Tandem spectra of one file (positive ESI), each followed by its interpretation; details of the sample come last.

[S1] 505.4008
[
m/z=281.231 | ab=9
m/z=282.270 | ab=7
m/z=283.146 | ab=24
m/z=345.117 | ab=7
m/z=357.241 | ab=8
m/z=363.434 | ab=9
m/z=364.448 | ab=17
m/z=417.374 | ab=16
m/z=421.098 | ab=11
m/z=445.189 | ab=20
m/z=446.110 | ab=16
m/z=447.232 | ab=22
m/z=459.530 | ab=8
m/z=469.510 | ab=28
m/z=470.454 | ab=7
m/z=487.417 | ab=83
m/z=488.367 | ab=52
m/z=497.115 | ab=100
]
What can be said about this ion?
Ion formula probably C30H53N2O4+. A better scan would help confirm this. Retention 1282 s.

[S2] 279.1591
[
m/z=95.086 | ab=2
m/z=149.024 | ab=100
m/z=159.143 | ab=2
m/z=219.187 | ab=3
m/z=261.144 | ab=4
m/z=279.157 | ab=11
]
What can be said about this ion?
C16H23O4+; most likely C16H22O4 as [M+H]+. No structure assigned. Class: Benzene and substituted derivatives. Retention 1228 s.
Structure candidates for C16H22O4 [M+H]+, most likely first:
  Dibutyl phthalate, CCCCOC(=O)c1ccccc1C(=O)OCCCC, p=30%
  Diisobutyl phthalate, CC(C)COC(=O)c1ccccc1C(=O)OCC(C)C, p=7%
  Octyl hydrogen phthalate, CCCCCCCCOC(=O)c1ccccc1C(=O)O, p=5%
  not listed, p=58%
Peak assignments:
  m/z 279.157 precursor
  m/z 149.024 C8H5O3+

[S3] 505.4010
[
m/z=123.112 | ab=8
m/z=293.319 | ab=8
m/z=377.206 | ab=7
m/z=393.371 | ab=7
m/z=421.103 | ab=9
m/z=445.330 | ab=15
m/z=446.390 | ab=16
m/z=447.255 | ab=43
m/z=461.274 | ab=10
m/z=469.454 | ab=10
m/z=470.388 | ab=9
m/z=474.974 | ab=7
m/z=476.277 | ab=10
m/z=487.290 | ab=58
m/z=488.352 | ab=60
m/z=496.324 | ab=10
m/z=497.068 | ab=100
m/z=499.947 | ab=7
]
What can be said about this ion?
Ion formula probably C30H53N2O4+. A better scan would help confirm this. Retention 1243 s.

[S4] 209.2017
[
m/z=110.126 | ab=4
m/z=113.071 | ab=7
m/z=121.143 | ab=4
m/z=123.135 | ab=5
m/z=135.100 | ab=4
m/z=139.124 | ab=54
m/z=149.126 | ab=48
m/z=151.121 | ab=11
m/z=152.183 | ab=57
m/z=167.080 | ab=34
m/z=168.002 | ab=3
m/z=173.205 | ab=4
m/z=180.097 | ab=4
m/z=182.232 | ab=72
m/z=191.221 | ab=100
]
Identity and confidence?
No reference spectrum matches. Formula: undetermined. Fragments with one fitting formula: 139.124 C8H15N2+. Retention 1184 s.

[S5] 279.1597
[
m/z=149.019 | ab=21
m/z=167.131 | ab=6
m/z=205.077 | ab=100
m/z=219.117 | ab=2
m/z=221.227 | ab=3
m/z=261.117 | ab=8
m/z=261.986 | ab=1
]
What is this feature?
Ion formula C16H23O4+; adduct and structure open. A better scan would help confirm this. Much of the strong signal is not assigned to this ion. Retention 1241 s.

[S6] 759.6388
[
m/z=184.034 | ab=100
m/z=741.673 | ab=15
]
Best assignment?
Ion formula probably C43H88N2O6P+. A better scan would help confirm this. Much of the strong signal is not assigned to this ion. Retention 1309 s.

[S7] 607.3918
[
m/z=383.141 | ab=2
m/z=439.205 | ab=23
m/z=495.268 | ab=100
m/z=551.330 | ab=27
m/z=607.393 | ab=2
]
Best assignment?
C38H56O4P+; most likely C38H55O4P as [M+H]+. No structure assigned. Class: Organic phosphoric acids and derivatives. Retention 1264 s.
Structure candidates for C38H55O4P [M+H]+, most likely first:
  CC(C)(C)c1ccc(OP(=O)(Oc2ccc(C(C)(C)C)cc2C(C)(C)C)Oc2ccc(C(C)(C)C)cc2C(C)(C)C)cc1 (in silico), p=16%
  (2-tert-butylphenyl) bis(2,4-ditert-butylphenyl) phosphate, CC(C)(C)c1ccc(OP(=O)(Oc2ccccc2C(C)(C)C)Oc2ccc(C(C)(C)C)cc2C(C)(C)C)c(C(C)(C)C)c1, p=4%
  not listed, p=80%
Peak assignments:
  m/z 607.393 precursor
  m/z 551.330 C34H48O4P+ (loss of C4H8)
  m/z 495.268 C30H40O4P+
  m/z 439.205 C26H32O4P+

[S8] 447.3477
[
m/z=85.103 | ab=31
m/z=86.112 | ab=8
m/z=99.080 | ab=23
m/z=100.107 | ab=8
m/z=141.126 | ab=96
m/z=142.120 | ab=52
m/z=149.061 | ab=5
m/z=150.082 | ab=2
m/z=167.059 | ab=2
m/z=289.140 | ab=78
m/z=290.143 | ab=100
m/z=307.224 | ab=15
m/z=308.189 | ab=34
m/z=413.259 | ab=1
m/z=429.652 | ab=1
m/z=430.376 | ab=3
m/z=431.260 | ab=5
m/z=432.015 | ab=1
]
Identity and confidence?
Ion formula probably C28H47O4+. Much of the strong signal is not assigned to this ion. Retention 1303 s.

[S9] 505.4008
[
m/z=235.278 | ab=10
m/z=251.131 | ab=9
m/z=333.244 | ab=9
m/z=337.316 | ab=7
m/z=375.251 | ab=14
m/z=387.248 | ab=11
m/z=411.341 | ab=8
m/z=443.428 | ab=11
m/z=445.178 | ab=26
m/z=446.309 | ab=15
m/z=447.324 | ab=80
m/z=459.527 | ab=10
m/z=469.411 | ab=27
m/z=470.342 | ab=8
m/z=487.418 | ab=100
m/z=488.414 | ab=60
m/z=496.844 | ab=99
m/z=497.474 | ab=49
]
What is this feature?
Ion formula probably C30H53N2O4+. A better scan would help confirm this. Retention 1307 s.

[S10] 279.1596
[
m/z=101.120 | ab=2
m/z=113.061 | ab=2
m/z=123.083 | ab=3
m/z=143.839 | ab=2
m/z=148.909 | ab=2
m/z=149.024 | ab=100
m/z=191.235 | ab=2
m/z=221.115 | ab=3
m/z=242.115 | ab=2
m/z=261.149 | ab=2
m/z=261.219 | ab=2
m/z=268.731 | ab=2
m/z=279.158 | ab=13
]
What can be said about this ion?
C16H23O4+; most likely C16H22O4 as [M+H]+. No structure assigned. Class: Benzene and substituted derivatives. A better scan would help confirm this. Retention 1179 s.
Structure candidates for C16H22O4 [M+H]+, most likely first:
  Dibutyl phthalate, CCCCOC(=O)c1ccccc1C(=O)OCCCC, p=31%
  Diisobutyl phthalate, CC(C)COC(=O)c1ccccc1C(=O)OCC(C)C, p=6%
  Octyl hydrogen phthalate, CCCCCCCCOC(=O)c1ccccc1C(=O)O, p=5%
  not listed, p=58%
Peak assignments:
  m/z 279.158 precursor
  m/z 149.024 C8H5O3+

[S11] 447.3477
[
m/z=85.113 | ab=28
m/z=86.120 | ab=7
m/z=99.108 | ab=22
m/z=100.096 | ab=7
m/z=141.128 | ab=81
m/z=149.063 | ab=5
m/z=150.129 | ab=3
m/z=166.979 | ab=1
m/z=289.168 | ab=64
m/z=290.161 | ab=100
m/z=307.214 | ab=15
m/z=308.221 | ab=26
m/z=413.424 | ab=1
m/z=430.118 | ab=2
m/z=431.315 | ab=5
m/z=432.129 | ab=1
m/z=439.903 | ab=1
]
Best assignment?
Ion formula probably C28H47O4+. A better scan would help confirm this. Much of the strong signal is not assigned to this ion. Retention 1313 s.

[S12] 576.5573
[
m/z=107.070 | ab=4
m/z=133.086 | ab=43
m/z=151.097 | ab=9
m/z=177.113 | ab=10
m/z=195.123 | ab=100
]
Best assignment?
C34H74NO5+; most likely C34H70O5 as [M+NH4]+. No structure assigned. Retention 1268 s.
Structure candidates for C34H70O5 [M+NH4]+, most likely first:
  CCCCCCCCCCCCCCCCCCCCCCCCCCOCCOCCOCCOCCO (in silico), p=15%
  CCCCCCCCCCCCCOCCOCCOCCOCCOCCCCCCCCCCCCC, p=5%
  not listed, p=80%
Peak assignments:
  m/z 195.123 C8H19O5+
  m/z 151.097 C6H15O4+

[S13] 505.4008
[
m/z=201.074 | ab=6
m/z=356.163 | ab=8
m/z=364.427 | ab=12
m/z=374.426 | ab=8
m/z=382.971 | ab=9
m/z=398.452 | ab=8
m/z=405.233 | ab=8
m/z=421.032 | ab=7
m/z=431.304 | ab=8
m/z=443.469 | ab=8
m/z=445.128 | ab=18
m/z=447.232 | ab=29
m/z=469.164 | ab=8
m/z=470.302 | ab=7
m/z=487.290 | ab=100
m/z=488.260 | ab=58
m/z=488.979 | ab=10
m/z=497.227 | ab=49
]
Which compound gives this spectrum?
Ion formula probably C30H53N2O4+. A better scan would help confirm this. Retention 1178 s.

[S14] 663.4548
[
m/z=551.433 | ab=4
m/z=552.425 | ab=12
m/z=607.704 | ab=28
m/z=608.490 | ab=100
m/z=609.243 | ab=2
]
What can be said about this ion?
Ion formula C42H64O4P+; adduct and structure open. A better scan would help confirm this. Much of the strong signal is not assigned to this ion. Retention 1261 s.

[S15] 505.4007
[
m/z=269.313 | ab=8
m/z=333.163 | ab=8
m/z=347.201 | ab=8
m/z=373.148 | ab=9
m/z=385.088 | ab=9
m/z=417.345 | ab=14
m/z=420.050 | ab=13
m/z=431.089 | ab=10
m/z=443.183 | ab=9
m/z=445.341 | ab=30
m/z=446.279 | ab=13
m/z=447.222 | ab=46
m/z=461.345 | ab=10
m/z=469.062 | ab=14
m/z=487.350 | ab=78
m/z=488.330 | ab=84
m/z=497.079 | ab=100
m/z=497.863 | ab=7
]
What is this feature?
Ion formula probably C30H53N2O4+. A better scan would help confirm this. Retention 1188 s.

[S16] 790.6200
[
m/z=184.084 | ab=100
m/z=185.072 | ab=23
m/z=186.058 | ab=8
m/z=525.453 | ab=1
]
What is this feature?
Ion formula probably C47H84NO8+. A better scan would help confirm this. Much of the strong signal is not assigned to this ion. Retention 1310 s.

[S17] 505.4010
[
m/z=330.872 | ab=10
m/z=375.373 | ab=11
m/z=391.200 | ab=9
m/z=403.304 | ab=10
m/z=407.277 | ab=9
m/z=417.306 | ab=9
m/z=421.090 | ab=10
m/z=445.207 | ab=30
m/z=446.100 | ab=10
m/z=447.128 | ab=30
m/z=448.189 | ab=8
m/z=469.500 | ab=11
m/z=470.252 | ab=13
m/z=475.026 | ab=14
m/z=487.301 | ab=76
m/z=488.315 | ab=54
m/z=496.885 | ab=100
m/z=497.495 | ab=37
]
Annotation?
Ion formula probably C30H53N2O4+. A better scan would help confirm this. Retention 1272 s.

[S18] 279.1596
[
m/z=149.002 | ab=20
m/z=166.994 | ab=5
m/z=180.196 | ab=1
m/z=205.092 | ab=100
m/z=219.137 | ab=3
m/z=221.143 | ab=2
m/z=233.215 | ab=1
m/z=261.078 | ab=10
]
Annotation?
Ion formula C16H23O4+; adduct and structure open. A better scan would help confirm this. Much of the strong signal is not assigned to this ion. Retention 1179 s.

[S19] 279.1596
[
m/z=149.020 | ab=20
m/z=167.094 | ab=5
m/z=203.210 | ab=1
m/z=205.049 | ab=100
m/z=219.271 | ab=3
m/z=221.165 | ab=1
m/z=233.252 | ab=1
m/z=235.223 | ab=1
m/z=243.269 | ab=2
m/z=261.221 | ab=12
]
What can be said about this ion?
Ion formula C16H23O4+; adduct and structure open. A better scan would help confirm this. Much of the strong signal is not assigned to this ion. Retention 1220 s.

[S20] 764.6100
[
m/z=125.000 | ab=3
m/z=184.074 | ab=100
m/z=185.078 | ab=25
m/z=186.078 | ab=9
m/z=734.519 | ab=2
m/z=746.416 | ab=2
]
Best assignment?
Tentatively the lipid PC 34:0 (C42H84NO8P, [M+H]+). What was isolated is the M+2 isotope of that ion. Retention 1307 s.

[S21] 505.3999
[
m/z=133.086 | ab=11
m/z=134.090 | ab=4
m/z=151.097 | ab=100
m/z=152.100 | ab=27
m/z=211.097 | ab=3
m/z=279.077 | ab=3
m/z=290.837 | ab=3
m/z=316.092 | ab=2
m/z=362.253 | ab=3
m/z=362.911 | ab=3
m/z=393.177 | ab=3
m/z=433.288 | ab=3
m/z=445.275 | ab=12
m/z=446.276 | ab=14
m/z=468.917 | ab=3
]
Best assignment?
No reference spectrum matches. Ranked ion formulas (unconfirmed): C30H53N2O4+, score 0.08. Retention 1220 s.

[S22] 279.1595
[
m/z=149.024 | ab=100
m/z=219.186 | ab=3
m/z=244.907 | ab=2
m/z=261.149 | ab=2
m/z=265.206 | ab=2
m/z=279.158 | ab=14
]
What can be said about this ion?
C16H23O4+; most likely C16H22O4 as [M+H]+. No structure assigned. Class: Benzene and substituted derivatives. Retention 1253 s.
Structure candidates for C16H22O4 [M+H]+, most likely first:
  Diisobutyl phthalate, CC(C)COC(=O)c1ccccc1C(=O)OCC(C)C, p=30%
  Dibutyl phthalate, CCCCOC(=O)c1ccccc1C(=O)OCCCC, p=6%
  Octyl hydrogen phthalate, CCCCCCCCOC(=O)c1ccccc1C(=O)O, p=5%
  not listed, p=59%
Peak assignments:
  m/z 279.158 precursor
  m/z 149.024 C8H5O3+

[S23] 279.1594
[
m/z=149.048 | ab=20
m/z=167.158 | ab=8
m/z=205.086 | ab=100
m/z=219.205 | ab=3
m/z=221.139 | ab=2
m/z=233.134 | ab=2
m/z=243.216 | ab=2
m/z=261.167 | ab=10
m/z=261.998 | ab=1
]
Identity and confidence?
C16H23O4+; most likely C16H22O4 as [M+H]+. No structure assigned. Class: Benzene and substituted derivatives. A better scan would help confirm this. Retention 1187 s.
Structure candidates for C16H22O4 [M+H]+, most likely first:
  Dibutyl phthalate, CCCCOC(=O)c1ccccc1C(=O)OCCCC, p=30%
  Diisobutyl phthalate, CC(C)COC(=O)c1ccccc1C(=O)OCC(C)C, p=4%
  MEHP, CCCCC(CC)COC(=O)c1ccccc1C(=O)O, p=3%
  Octyl hydrogen phthalate, CCCCCCCCOC(=O)c1ccccc1C(=O)O, p=3%
  not listed, p=60%
Peak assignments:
  m/z 205.086 C12H13O3+ (loss of C4H10O)

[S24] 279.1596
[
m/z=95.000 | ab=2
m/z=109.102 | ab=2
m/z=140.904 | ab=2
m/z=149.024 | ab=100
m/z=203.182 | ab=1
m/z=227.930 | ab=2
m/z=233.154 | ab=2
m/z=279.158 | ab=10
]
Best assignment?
[M+H]+ of C16H22O4; a weak lead is Dibutyl phthalate, CCCCOC(=O)c1ccccc1C(=O)OCCCC or something close to it. Retention 1219 s.
Structure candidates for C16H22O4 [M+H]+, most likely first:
  Dibutyl phthalate, CCCCOC(=O)c1ccccc1C(=O)OCCCC, p=52%
  Diisobutyl phthalate, CC(C)COC(=O)c1ccccc1C(=O)OCC(C)C, p=7%
  MEHP, CCCCC(CC)COC(=O)c1ccccc1C(=O)O, p=5%
  not listed, p=36%
Peak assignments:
  m/z 279.158 precursor
  m/z 149.024 C8H5O3+

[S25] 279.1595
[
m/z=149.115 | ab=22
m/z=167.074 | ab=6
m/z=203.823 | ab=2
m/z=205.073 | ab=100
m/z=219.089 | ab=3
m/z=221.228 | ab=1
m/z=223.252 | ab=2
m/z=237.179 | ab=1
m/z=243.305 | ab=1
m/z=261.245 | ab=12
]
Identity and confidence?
Ion formula C16H23O4+; adduct and structure open. A better scan would help confirm this. Much of the strong signal is not assigned to this ion. Retention 1278 s.

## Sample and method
Acquired on: LTQ Velos ETD
Run type: pooled QC
Method: LC-MS/MS lipidomics, positive mode
Dataset: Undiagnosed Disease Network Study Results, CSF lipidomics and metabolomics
